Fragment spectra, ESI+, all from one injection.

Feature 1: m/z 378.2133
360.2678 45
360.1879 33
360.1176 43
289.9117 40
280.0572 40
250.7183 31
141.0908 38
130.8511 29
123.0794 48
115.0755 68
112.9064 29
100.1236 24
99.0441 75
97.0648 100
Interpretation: Tentative formulas, best first: C17H32NO8+ 0.22. RT = 5.7 min

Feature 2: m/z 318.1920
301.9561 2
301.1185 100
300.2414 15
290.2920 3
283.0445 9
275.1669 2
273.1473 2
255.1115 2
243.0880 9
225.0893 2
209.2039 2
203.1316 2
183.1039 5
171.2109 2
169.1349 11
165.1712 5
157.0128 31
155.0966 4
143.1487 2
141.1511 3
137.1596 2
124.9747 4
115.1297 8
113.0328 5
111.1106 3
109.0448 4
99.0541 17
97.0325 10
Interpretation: Ion formula C15H28NO6+; adduct and structure open. This scan alone may not settle the call. Much of the strong signal is not assigned to this ion. RT = 5.7 min

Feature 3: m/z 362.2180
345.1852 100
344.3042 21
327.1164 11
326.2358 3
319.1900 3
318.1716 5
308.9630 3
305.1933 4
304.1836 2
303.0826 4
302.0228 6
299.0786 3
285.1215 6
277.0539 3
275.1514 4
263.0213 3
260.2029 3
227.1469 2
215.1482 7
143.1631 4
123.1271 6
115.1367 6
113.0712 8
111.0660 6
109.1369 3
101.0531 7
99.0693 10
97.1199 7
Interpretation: Fragments with one fitting formula: 113.0712 C5H9N2O+, 111.0660 C4H7N4+. RT = 5.7 min

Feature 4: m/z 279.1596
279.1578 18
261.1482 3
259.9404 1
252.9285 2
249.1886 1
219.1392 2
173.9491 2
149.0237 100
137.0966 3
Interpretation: Likely formula C16H22O4 ([M+H]+, ion C16H23O4+). Class: Benzene and substituted derivatives. Confidence 0.77. RT = 5.8 min.
Assigned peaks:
  279.1578 C16H23O4+ (precursor)
  149.0237 C8H5O3+ (loss of C8H18O)
Chance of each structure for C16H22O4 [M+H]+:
  Dibutyl phthalate, CCCCOC(=O)c1ccccc1C(=O)OCCCC (0.30)
  MEHP, CCCCC(CC)COC(=O)c1ccccc1C(=O)O (0.17)
  Diisobutyl phthalate, CC(C)COC(=O)c1ccccc1C(=O)OCC(C)C (0.13)
  Octyl hydrogen phthalate, CCCCCCCCOC(=O)c1ccccc1C(=O)O (0.06)
  not listed (0.34)

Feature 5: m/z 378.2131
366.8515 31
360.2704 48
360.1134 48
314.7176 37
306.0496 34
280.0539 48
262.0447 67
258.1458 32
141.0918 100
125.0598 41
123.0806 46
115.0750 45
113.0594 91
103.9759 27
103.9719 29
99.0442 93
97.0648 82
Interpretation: Ion formula probably C17H32NO8+. This spectrum alone may not be enough to confirm it. Confidence 0.51. RT = 5.8 min.
Assigned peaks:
  141.0918 C8H13O2+
  125.0598 C7H9O2+
  123.0806 C8H11O+
  115.0750 C6H11O2+
  113.0594 C6H9O2+
  99.0442 C5H7O2+
  97.0648 C6H9O+

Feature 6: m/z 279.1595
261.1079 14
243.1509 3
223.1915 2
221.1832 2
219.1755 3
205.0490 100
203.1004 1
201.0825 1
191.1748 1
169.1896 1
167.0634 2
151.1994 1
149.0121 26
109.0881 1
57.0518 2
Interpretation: Ion formula probably C16H23O4+. This scan alone may not settle the call. Much of the strong signal is not assigned to this ion. RT = 6.0 min

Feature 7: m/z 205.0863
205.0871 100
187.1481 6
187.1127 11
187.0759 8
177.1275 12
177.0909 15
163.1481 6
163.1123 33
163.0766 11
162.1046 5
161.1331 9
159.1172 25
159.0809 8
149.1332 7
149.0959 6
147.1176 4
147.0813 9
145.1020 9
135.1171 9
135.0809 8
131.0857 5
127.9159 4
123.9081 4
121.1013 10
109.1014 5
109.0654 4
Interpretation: Ion formula probably C12H13O3+. This scan alone may not settle the call. RT = 6.0 min

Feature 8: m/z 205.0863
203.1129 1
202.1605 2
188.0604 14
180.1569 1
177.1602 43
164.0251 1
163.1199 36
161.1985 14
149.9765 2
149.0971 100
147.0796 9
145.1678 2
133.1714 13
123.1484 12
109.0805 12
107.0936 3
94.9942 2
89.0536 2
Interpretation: Ion formula probably C12H13O3+. This scan alone may not settle the call. RT = 6.0 min

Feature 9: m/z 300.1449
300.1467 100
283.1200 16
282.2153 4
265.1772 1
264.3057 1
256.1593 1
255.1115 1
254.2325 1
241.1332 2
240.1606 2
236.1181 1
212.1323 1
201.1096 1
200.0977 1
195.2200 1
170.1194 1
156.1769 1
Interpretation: Tentative formulas, best first: C14H22NO6+ 0.61. The first would be C14H18O6 as [M+NH4]+. Mass differences fit NH3 to 283.1200. RT = 6.0 min

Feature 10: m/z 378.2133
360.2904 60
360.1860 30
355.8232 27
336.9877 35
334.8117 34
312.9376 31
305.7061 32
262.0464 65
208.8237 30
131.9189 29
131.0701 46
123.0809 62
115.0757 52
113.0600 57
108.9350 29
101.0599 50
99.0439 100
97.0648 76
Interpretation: Ion formula probably C17H32NO8+. This spectrum alone may not be enough to confirm it. Confidence 0.60. RT = 6.0 min.
Assigned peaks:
  131.0701 C6H11O3+
  123.0809 C8H11O+
  115.0757 C6H11O2+
  113.0600 C6H9O2+
  101.0599 C5H9O2+
  99.0439 C5H7O2+
  97.0648 C6H9O+

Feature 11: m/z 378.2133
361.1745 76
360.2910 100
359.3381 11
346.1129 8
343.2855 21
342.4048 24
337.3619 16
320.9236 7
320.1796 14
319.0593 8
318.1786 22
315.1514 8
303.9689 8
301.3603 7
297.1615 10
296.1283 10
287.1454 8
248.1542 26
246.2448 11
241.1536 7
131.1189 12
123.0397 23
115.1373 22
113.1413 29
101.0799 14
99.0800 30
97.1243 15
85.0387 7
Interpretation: Fragments with one fitting formula: 131.1189 C6H15N2O+, 85.0387 C3H5N2O+. RT = 6.1 min

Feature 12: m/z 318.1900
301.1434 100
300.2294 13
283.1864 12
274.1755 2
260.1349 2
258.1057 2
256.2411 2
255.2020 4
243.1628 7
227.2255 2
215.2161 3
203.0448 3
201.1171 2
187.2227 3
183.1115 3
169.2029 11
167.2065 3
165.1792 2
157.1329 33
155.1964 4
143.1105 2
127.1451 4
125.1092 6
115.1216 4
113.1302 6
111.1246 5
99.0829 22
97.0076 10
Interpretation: Ion formula C15H28NO6+; adduct and structure open. This scan alone may not settle the call. Much of the strong signal is not assigned to this ion. RT = 6.1 min

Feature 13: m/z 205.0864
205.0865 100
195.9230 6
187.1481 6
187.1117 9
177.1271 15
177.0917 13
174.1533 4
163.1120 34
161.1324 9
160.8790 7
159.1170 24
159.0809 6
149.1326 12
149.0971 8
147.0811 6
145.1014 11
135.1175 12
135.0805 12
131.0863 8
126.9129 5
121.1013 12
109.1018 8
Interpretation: Ion formula probably C12H13O3+. This scan alone may not settle the call. RT = 6.2 min

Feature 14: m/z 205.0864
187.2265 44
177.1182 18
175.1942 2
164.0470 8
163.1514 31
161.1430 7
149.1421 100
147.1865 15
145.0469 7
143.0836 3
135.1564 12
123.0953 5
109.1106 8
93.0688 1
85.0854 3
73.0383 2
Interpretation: Ion formula probably C12H13O3+. This scan alone may not settle the call. Much of the strong signal is not assigned to this ion. RT = 6.2 min

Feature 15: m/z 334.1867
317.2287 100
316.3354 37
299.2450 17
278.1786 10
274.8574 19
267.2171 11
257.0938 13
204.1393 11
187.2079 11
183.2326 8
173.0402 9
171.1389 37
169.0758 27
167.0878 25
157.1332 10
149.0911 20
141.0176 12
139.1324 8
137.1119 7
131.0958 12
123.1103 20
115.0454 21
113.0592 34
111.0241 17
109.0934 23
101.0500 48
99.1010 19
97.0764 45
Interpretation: Fragments with one fitting formula: 149.0911 C5H13N2O3+, 97.0764 C5H9N2+. RT = 6.2 min

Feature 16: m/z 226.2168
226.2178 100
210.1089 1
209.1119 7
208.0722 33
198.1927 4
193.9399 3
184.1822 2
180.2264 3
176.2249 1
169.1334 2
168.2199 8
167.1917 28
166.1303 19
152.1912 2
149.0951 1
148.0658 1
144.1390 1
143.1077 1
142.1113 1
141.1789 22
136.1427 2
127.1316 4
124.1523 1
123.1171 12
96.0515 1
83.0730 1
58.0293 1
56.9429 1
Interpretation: Ion formula probably C14H28NO+. This scan alone may not settle the call. RT = 6.3 min

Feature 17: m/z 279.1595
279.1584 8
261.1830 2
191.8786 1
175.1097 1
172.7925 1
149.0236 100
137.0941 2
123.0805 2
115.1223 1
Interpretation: Tentatively Dibutyl phthalate, CCCCOC(=O)c1ccccc1C(=O)OCCCC or a related isomer (C16H22O4, [M+H]+). Class: Benzene and substituted derivatives. Confidence 0.51. RT = 6.3 min.
Assigned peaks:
  279.1584 C16H23O4+ (precursor)
  149.0236 C8H5O3+ (loss of C8H18O)
Chance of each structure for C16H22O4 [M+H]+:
  Dibutyl phthalate, CCCCOC(=O)c1ccccc1C(=O)OCCCC (0.51)
  Diisobutyl phthalate, CC(C)COC(=O)c1ccccc1C(=O)OCC(C)C (0.07)
  MEHP, CCCCC(CC)COC(=O)c1ccccc1C(=O)O (0.05)
  not listed (0.37)

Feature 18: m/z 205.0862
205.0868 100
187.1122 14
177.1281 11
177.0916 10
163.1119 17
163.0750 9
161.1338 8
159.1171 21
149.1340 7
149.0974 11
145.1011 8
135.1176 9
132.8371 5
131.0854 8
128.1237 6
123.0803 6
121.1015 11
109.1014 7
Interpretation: Ion formula probably C12H13O3+. This scan alone may not settle the call. RT = 6.3 min

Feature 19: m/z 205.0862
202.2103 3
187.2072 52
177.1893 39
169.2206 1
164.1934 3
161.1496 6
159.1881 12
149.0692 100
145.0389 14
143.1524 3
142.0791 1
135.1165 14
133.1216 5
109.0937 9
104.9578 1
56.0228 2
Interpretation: Ion formula probably C12H13O3+. This scan alone may not settle the call. Much of the strong signal is not assigned to this ion. RT = 6.3 min

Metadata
Mass spectrometer: LTQ Velos ETD
Method: LC-MS/MS lipidomics, positive mode
Run type: blank
Dataset: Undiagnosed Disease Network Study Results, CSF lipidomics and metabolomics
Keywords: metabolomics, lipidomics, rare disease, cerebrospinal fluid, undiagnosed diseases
